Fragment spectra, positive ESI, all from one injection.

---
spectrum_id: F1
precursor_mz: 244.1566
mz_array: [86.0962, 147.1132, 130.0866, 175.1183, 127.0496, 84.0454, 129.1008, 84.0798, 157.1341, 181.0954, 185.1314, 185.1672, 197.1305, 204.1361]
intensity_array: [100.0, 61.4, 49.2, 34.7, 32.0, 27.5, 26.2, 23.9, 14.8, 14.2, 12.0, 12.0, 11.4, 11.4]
Small ions: 130.0866 C6H12NO2+, 86.0962 C5H12N+. Possible markers: 86.0962 (leucine or isoleucine immonium). tR 96 s.

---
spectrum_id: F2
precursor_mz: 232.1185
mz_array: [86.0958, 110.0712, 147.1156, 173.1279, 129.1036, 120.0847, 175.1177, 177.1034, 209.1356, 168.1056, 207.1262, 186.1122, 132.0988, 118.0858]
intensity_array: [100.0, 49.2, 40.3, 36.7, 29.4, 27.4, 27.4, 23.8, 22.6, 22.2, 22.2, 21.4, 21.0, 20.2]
Neutral losses: CH2O2 to 186.1122. Small ions: 118.0858 C5H12NO2+, 86.0958 C5H12N+. Possible markers: 86.0958 (leucine or isoleucine immonium). tR 144 s.

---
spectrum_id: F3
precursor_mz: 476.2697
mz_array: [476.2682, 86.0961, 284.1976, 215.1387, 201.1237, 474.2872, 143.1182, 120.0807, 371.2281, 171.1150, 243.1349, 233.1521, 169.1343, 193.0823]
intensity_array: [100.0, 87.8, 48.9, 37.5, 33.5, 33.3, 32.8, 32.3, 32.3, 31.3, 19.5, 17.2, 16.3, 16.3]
Small ions: 169.1343 C9H17N2O+, 143.1182 C7H15N2O+, 120.0807 C8H10N+, 86.0961 C5H12N+. Possible markers: 120.0807 (phenylalanine immonium), 86.0961 (leucine or isoleucine immonium). tR 145 s.

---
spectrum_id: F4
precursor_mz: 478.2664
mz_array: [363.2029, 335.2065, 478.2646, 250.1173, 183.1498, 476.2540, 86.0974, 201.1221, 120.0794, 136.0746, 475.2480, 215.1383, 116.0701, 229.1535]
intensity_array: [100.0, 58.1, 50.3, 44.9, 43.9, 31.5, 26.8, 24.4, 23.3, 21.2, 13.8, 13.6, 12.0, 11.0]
label: ["C18H27N4O4+", "C17H27N4O3+", "C23H36N5O6+ (precursor)", "C12H16N3O3+", "C10H19N2O+", null, null, null, null, "C6H8N4+•", null, "C10H19N2O3+", "C5H10NO2+", null]
C23H36N5O6+; most likely C23H35N5O6 as [M+H]+. No structure assigned. tR 152 s.

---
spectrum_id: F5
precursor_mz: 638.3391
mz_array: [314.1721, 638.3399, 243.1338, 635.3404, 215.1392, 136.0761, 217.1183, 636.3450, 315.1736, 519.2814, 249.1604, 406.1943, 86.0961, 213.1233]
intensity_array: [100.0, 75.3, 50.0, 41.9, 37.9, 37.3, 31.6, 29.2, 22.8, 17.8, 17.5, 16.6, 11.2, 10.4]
label: [null, "C30H48N5O10+ (precursor)", "C11H19N2O4+", null, "C10H19N2O3+", "C8H10NO+", "C9H17N2O4+", null, null, "C26H39N4O7+", "C14H21N2O2+", "C15H28N5O8+", "C5H12N+", "C10H17N2O3+"]
C30H48N5O10+; most likely C30H47N5O10 as [M+H]+. No structure assigned. tR 166 s.

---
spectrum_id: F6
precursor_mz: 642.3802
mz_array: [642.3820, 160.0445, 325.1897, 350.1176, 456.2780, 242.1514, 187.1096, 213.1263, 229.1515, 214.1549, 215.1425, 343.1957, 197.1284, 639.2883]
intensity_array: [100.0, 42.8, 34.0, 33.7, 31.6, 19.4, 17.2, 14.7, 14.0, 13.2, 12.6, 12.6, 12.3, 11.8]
label: ["C29H52N7O9+ (precursor)", null, null, null, "C16H38N7O8+", null, "C11H13N3+•", null, null, "C10H20N3O2+", "C15H19O+", null, "C10H17N2O2+", null]
Best ion formula, uncertain: C29H52N7O9+. This scan alone may not settle the call. tR 176 s.

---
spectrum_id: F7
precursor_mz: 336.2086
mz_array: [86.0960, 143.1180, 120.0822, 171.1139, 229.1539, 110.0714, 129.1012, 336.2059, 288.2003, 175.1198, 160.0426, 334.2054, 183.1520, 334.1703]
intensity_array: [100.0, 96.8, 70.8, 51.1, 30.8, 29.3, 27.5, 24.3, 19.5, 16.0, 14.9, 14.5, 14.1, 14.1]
Small ions: 143.1180 C7H15N2O+, 86.0960 C5H12N+. Possible markers: 86.0960 (leucine or isoleucine immonium). tR 176 s.

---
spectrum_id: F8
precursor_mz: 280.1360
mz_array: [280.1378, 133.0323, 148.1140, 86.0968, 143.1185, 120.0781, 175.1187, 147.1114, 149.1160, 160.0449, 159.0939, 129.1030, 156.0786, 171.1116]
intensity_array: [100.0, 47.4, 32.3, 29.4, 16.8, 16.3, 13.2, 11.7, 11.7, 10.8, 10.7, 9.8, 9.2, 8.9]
Small ions: 86.0968 C5H12N+. Possible markers: 86.0968 (leucine or isoleucine immonium). tR 177 s.

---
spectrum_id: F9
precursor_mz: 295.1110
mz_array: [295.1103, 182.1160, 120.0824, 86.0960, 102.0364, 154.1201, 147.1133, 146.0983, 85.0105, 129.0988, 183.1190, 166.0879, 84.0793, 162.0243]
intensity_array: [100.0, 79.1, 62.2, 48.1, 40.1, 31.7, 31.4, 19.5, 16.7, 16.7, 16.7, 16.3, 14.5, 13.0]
Best ion formula, uncertain: C14H19N2O3S+. This scan alone may not settle the call. tR 178 s.

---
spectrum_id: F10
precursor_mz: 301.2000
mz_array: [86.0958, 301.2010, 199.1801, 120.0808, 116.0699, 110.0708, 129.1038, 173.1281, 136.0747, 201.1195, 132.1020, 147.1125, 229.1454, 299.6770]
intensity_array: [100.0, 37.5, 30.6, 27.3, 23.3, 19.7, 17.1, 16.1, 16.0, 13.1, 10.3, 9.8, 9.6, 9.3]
Small ions: 120.0808 C8H10N+, 110.0708 C5H8N3+, 86.0958 C5H12N+. Possible markers: 120.0808 (phenylalanine immonium), 110.0708 (histidine immonium). tR 178 s.

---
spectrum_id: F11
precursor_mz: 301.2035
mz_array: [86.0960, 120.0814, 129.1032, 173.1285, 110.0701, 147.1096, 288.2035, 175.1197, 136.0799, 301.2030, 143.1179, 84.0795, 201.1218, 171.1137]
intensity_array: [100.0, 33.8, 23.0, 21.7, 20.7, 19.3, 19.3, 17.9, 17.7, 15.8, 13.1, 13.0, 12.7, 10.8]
Small ions: 143.1179 C7H15N2O+, 120.0814 C8H10N+, 86.0960 C5H12N+. Possible markers: 120.0814 (phenylalanine immonium), 86.0960 (leucine or isoleucine immonium). tR 185 s.

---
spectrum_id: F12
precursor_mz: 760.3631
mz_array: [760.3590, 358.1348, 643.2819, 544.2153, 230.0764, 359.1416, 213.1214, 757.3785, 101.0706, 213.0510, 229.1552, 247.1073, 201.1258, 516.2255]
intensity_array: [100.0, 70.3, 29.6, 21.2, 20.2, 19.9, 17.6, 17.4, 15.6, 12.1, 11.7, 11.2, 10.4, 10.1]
Small ions: 101.0706 C4H9N2O+. tR 185 s.

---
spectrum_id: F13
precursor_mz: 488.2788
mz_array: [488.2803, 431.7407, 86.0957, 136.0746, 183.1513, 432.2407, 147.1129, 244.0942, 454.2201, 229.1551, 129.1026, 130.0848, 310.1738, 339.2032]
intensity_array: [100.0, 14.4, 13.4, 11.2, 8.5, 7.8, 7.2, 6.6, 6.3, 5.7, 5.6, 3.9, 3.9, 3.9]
Small ions: 147.1129 C6H15N2O2+, 129.1026 C6H13N2O+, 86.0957 C5H12N+. Possible markers: 86.0957 (leucine or isoleucine immonium). tR 189 s.

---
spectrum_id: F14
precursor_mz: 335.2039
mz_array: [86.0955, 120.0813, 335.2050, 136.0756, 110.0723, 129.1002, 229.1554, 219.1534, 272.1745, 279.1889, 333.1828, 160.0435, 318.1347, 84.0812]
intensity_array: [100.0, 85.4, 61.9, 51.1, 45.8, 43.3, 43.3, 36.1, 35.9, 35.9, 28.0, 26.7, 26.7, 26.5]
Small ions: 120.0813 C8H10N+, 86.0955 C5H12N+, 84.0812 C5H10N+. Possible markers: 120.0813 (phenylalanine immonium), 86.0955 (leucine or isoleucine immonium), 84.0812 (lysine or pipecolate immonium). tR 193 s.

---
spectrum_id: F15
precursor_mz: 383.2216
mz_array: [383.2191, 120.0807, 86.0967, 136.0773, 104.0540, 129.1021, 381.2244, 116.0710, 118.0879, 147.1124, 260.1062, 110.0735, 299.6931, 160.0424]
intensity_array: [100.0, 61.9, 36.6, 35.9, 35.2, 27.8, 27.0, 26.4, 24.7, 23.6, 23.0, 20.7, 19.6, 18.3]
Small ions: 147.1124 C6H15N2O2+, 120.0807 C8H10N+, 116.0710 C5H10NO2+, 86.0967 C5H12N+. Possible markers: 120.0807 (phenylalanine immonium), 86.0967 (leucine or isoleucine immonium). tR 194 s.

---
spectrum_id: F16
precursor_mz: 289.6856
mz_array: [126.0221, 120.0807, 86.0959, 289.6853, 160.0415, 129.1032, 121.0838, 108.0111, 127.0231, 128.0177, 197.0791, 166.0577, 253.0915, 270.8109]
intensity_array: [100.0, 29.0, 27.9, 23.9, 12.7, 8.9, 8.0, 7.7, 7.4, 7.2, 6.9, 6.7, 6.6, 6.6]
Small ions: 86.0959 C5H12N+. Possible markers: 86.0959 (leucine or isoleucine immonium). tR 196 s.

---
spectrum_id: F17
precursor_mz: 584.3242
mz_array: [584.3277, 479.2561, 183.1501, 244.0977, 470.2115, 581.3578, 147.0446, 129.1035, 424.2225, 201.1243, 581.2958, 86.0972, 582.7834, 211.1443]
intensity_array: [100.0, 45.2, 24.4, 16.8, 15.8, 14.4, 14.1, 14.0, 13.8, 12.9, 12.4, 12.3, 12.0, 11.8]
Small ions: 86.0972 C5H12N+. Possible markers: 86.0972 (leucine or isoleucine immonium). tR 200 s.

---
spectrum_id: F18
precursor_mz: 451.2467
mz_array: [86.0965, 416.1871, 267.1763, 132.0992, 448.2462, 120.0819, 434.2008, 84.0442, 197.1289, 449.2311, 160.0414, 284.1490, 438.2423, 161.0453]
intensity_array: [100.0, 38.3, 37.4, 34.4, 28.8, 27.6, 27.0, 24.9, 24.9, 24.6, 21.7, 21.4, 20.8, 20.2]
Small ions: 86.0965 C5H12N+, 84.0442 C4H6NO+. Possible markers: 86.0965 (leucine or isoleucine immonium), 84.0442 (glutamate or glutamine fragment). tR 219 s.

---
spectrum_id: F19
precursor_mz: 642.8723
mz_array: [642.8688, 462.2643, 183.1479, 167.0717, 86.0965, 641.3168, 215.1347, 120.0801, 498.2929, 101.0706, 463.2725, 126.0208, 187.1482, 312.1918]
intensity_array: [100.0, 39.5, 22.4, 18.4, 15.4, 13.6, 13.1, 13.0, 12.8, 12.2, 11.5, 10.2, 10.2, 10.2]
Small ions: 120.0801 C8H10N+, 101.0706 C4H9N2O+, 86.0965 C5H12N+. Possible markers: 120.0801 (phenylalanine immonium), 86.0965 (leucine or isoleucine immonium). tR 222 s.

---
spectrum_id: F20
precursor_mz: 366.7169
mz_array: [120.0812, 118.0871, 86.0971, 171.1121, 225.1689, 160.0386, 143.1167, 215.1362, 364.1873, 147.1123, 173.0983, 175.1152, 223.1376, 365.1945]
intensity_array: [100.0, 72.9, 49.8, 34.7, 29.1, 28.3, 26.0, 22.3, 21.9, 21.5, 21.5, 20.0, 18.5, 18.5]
Small ions: 147.1123 C6H15N2O2+, 120.0812 C8H10N+, 118.0871 C5H12NO2+, 86.0971 C5H12N+. Possible markers: 120.0812 (phenylalanine immonium), 86.0971 (leucine or isoleucine immonium). tR 230 s.

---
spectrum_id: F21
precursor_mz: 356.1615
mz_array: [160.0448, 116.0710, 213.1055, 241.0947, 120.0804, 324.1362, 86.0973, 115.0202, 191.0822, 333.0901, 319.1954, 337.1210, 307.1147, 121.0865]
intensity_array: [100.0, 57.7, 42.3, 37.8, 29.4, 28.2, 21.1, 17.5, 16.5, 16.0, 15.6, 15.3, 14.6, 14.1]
Neutral losses: CH4O to 324.1362. Small ions: 120.0804 C8H10N+, 116.0710 C5H10NO2+, 86.0973 C5H12N+. Possible markers: 120.0804 (phenylalanine immonium), 86.0973 (leucine or isoleucine immonium). tR 233 s.

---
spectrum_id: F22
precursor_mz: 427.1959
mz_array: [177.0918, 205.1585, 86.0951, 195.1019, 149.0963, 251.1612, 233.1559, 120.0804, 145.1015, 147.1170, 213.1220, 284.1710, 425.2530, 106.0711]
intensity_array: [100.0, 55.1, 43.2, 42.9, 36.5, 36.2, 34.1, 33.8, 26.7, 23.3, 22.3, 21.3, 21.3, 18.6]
Small ions: 149.0963 C10H13O+, 147.1170 C11H15+, 145.1015 C11H13+, 120.0804 C8H10N+. Possible markers: 120.0804 (phenylalanine immonium). tR 240 s.

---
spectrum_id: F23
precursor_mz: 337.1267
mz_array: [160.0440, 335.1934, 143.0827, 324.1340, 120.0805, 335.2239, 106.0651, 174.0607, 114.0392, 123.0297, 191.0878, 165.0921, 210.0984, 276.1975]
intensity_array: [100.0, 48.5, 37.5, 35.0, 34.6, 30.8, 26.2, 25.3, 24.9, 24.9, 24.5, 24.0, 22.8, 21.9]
Small ions: 120.0805 C8H10N+, 106.0651 C7H8N+. Possible markers: 120.0805 (phenylalanine immonium). tR 245 s.

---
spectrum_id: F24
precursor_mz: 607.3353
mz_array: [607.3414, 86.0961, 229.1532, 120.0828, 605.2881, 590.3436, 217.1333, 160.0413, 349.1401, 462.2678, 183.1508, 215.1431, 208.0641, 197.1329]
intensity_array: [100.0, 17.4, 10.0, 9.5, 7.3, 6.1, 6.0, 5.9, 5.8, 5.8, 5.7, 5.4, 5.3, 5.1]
Small ions: 86.0961 C5H12N+. Possible markers: 86.0961 (leucine or isoleucine immonium). tR 248 s.

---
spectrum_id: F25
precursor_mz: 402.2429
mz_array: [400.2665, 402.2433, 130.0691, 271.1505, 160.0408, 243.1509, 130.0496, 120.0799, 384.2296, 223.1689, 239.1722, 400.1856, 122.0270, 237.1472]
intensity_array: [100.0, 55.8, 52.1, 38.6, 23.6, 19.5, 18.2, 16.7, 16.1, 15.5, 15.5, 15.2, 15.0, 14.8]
Small ions: 130.0496 C5H8NO3+, 120.0799 C8H10N+. Possible markers: 120.0799 (phenylalanine immonium). tR 251 s.

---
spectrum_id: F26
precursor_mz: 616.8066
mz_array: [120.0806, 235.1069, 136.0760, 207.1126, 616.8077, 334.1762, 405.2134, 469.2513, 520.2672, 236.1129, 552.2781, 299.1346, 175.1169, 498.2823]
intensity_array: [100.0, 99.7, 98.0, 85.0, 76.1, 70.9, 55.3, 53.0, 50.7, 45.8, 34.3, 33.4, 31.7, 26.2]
Small ions: 136.0760 C8H10NO+, 120.0806 C8H10N+. Possible markers: 136.0760 (tyrosine immonium), 120.0806 (phenylalanine immonium). tR 252 s.

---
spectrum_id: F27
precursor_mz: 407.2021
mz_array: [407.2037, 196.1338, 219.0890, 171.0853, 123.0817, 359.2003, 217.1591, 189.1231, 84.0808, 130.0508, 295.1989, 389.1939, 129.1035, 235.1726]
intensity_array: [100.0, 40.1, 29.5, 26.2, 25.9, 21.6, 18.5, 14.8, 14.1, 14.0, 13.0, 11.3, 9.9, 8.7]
Neutral losses: CH4S to 359.2003. Small ions: 84.0808 C5H10N+. Possible markers: 84.0808 (lysine or pipecolate immonium). tR 262 s.

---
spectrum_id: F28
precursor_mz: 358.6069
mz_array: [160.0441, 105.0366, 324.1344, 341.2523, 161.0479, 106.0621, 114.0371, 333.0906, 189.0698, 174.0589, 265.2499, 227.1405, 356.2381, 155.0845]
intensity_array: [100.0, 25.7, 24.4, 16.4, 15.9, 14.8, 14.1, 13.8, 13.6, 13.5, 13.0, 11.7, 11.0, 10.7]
Not annotated. tR 269 s.

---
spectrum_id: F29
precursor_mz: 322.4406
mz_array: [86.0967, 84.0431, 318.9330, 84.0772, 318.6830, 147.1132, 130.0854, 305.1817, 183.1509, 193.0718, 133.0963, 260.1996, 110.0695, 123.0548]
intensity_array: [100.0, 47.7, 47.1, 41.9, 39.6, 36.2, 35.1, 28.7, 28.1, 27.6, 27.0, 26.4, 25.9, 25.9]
Small ions: 86.0967 C5H12N+. Possible markers: 86.0967 (leucine or isoleucine immonium). tR 275 s.

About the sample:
Species: Mus musculus
Mass spectrometer: maXis
Sample: time: 11 months; antibiotics: ampicillin, vancomycin, neomycin, metronidazole; strain: C57Bl/6; extract: ethanol-water (9:1); treatment: high-fat diet; method: reverse phase C18, ESI positive, maXis Impact HD; health: NASH, obesity, HCC, ABX; material: feces
Project: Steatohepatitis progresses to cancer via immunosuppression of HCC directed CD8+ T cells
